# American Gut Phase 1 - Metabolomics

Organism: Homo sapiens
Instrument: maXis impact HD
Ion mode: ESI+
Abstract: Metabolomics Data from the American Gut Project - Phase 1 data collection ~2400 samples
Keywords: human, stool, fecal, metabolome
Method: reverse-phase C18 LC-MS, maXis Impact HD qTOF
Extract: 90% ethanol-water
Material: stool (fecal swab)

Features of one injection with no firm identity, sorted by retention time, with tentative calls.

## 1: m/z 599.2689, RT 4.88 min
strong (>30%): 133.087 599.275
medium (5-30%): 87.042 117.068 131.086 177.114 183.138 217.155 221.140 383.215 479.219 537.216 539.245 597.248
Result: Neutral losses: C2H4O2 to 539.245. Formula: undetermined. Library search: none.

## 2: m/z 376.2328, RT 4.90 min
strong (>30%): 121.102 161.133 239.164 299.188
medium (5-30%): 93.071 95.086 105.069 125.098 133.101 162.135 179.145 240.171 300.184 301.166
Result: C18H34NO7+; most likely C18H30O7 as [M+NH4]+. No structure assigned.

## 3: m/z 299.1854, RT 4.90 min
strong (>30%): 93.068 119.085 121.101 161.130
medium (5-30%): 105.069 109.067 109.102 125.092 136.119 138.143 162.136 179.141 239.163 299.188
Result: Ion formula C16H27O5+; adduct and structure open.

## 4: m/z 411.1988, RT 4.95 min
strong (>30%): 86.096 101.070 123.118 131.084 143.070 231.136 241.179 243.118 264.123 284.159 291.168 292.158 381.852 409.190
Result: Neutral losses: C6H12O6 to 231.136. By mass alone: 101.070 C4H9N2O+, 86.096 C5H12N+. Formula: undetermined. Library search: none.

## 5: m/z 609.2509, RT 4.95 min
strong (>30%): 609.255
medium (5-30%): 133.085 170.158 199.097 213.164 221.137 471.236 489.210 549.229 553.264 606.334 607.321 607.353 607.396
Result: Best ion formula, uncertain: C28H42NaO13+. Confidence 0.55.
Peak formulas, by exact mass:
609.255 = precursor
549.229 = C26H38NaO11+ (C2H4O2 lost)
221.137 = C10H21O5+
213.164 = C16H21+
199.097 = C10H15O4+

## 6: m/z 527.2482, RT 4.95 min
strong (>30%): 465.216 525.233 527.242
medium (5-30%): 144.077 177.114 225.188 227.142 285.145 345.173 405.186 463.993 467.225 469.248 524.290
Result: Formula: undetermined. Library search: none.

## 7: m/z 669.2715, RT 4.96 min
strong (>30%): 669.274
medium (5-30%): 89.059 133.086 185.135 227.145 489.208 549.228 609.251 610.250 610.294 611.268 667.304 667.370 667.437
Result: Neutral losses: C2H4O2 to 609.251, C6H12O6 to 489.208. By mass alone: 89.059 C4H9O2+. Formula: undetermined. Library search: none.

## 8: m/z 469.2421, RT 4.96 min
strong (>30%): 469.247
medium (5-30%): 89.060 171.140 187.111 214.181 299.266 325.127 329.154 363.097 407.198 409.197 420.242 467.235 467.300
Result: By mass alone: 89.060 C4H9O2+. Formula: undetermined. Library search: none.

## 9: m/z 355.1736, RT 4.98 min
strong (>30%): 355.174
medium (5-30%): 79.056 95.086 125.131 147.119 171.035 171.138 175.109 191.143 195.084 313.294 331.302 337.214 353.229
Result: Neutral losses: C6H12O6 to 175.109. By mass alone: 171.138 C10H19O2+, 125.131 C9H17+, 95.086 C7H11+. Formula: undetermined. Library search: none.

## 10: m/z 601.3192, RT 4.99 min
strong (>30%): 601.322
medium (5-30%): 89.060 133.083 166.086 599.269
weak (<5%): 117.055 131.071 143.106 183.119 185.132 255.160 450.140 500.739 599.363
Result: By mass alone: 131.071 C6H11O3+, 117.055 C5H9O3+, 89.060 C4H9O2+. Formula: undetermined. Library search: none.

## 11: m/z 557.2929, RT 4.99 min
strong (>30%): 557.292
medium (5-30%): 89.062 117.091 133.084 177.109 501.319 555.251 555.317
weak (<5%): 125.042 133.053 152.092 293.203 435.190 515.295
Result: Formula: undetermined. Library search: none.

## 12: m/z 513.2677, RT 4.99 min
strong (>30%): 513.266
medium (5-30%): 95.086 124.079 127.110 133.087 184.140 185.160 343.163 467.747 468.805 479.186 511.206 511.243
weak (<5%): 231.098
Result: Best ion formula, uncertain: C25H38N4NaO6+. This spectrum alone may not be enough to confirm it.

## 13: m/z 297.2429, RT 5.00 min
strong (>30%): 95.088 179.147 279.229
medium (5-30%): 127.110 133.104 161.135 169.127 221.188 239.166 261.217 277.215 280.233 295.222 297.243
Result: Ion formula C18H33O3+; adduct and structure open. Much of the strong signal is not assigned to this ion.

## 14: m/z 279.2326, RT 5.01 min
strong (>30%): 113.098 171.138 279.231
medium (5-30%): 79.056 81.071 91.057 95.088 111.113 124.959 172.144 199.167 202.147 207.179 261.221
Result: Best ion formula, uncertain: C18H31O2+. May be an in-source fragment.

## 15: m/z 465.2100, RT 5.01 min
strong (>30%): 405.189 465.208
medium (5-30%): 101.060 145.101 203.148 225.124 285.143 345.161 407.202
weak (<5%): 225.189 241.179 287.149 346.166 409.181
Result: Best ion formula, uncertain: C22H34NaO9+. Confidence 0.57.
Peak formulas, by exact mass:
465.208 = precursor
409.181 = C19H30NaO8+ (C3H4O lost)
407.202 = C20H32NaO7+ (C2H2O2 lost)
287.149 = C14H23O6+
241.179 = C14H25O3+
225.124 = C14H18NaO+
145.101 = C11H13+
101.060 = C5H9O2+

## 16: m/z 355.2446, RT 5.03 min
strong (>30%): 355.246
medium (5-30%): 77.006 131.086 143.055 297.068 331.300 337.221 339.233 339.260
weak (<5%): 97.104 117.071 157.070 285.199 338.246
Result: By mass alone: 131.086 C10H11+. Formula: undetermined. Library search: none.

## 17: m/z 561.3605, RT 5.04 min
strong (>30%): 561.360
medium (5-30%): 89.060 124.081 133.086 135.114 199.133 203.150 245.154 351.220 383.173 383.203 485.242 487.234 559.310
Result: By mass alone: 89.060 C4H9O2+. Formula: undetermined. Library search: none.

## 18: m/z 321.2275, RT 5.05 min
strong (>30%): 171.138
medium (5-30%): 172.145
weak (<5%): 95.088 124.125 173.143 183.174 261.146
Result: [M+H]+ of C16H32O6, probably 2-[2-[2-(2-hydroxyethoxy)ethoxy]ethoxy]ethyl octanoate, CCCCCCCC(=O)OCCOCCOCCOCCO. Class: Fatty Acyls. Confidence 0.79.
Structure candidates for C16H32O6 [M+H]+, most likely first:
2-[2-[2-(2-hydroxyethoxy)ethoxy]ethoxy]ethyl octanoate, CCCCCCCC(=O)OCCOCCOCCOCCO: 79%
not listed: 21%
Peak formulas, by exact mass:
171.138 = C10H19O2+ (*CCOC(=O)CCCCCCC)

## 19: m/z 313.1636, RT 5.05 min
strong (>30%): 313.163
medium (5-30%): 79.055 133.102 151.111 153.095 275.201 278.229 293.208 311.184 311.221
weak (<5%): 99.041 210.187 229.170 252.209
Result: Neutral losses: C6H10O5 to 151.111. By mass alone: 79.055 C6H7+. Formula: undetermined. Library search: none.

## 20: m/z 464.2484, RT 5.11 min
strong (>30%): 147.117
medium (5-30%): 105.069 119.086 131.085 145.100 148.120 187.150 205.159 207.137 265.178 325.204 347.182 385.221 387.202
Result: Best ion formula, uncertain: C21H38NO10+. Confidence 0.66.
Peak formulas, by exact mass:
387.202 = C19H31O8+ (C2H7NO2 lost)
385.221 = C20H33O7+ (CH5NO3 lost)
207.137 = C13H19O2+
205.159 = C14H21O+
147.117 = C11H15+
131.085 = C10H11+
105.069 = C8H9+

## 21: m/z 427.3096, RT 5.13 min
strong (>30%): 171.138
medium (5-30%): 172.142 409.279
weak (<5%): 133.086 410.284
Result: By mass alone: 171.138 C10H19O2+. Ranked ion formulas (unconfirmed): C22H43N4O2S+ (score 0.41, explains 58%). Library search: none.

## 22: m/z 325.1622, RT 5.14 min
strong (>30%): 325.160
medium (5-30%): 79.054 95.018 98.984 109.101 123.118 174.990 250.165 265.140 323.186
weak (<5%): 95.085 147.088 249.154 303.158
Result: Best ion formula, uncertain: C15H26NaO6+.

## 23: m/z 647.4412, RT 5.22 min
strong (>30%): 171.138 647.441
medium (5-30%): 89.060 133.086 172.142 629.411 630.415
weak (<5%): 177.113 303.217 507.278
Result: By mass alone: 171.138 C10H19O2+, 89.060 C4H9O2+. Formula: undetermined. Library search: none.

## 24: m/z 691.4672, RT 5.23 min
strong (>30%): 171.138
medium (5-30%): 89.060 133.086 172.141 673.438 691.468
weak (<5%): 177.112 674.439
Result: By mass alone: 171.138 C10H19O2+, 89.060 C4H9O2+. Ranked ion formulas (unconfirmed): C42H63N2O6+ (score 0.23, explains 77%); C37H63N4O8+ (score 0.11, explains 77%). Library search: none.

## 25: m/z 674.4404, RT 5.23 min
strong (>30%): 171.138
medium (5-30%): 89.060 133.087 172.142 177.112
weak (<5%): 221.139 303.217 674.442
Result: By mass alone: 171.138 C10H19O2+, 89.060 C4H9O2+. Formula: undetermined. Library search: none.

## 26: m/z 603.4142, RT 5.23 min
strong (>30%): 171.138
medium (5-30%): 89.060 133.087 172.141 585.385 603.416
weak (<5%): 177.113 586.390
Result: By mass alone: 171.138 C10H19O2+, 89.060 C4H9O2+. Formula: undetermined. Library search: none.

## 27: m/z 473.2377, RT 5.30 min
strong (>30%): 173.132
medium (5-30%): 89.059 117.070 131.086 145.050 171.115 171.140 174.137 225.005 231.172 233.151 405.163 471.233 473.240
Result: Best ion formula, uncertain: C23H37O10+. A better scan would help confirm this. Confidence 0.74.
Peak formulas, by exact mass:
173.132 = C13H17+
131.086 = C10H11+
117.070 = C9H9+
89.059 = C4H9O2+

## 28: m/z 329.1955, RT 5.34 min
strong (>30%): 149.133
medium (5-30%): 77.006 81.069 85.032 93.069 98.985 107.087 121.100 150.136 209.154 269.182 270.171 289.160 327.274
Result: Best ion formula, uncertain: C17H29O6+. Confidence 0.58.
Structure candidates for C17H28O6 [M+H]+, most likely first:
2-(1-adamantylmethoxy)-6-(hydroxymethyl)oxane-3,4,5-triol, OCC1OC(OCC23CC4CC(CC(C4)C2)C3)C(O)C(O)C1O: 18%
CC(C)C1=C(OC2OC(CO)C(O)C(O)C2O)CC(C)(C)C=C1: 4%
not listed: 78%
Peak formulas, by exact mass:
209.154 = C13H21O2+
149.133 = C11H17+
121.100 = C9H13+
93.069 = C7H9+
81.069 = C6H9+

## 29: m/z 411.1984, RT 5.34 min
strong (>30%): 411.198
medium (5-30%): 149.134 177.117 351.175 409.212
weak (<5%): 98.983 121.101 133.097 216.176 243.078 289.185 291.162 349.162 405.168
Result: Best ion formula, uncertain: C19H32NaO8+.
